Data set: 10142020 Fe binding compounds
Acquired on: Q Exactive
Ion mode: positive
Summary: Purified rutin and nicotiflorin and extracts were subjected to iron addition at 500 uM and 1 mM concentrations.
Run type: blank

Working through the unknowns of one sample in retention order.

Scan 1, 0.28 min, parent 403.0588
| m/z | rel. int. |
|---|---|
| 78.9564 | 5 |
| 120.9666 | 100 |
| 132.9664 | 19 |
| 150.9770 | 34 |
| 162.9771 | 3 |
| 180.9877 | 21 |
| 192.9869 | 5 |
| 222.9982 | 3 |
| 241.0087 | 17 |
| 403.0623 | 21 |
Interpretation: Likely inorganic or metal-containing ion.

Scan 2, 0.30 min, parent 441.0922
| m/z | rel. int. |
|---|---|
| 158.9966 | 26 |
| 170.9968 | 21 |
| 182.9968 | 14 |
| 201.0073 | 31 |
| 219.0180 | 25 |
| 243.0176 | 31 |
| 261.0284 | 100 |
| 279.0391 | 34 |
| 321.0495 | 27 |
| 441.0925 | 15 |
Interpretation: Likely metal adduct ion.

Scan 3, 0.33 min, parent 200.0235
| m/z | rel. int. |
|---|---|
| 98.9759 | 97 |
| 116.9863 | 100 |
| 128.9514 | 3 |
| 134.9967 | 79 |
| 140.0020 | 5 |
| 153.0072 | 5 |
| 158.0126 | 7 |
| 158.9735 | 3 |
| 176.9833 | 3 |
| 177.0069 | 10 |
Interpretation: Likely inorganic or metal-containing ion.

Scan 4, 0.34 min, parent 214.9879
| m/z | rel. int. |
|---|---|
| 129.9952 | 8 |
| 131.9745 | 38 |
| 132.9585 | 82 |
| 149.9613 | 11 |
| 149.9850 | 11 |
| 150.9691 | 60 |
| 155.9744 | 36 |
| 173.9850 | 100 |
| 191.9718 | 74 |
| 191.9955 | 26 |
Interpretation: Likely inorganic or metal-containing ion.

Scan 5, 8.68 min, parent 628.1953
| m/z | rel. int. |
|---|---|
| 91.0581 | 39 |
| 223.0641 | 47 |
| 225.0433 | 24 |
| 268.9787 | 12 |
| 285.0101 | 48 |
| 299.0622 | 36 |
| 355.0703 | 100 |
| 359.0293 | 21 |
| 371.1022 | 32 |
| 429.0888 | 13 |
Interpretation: Likely siloxane background ion.
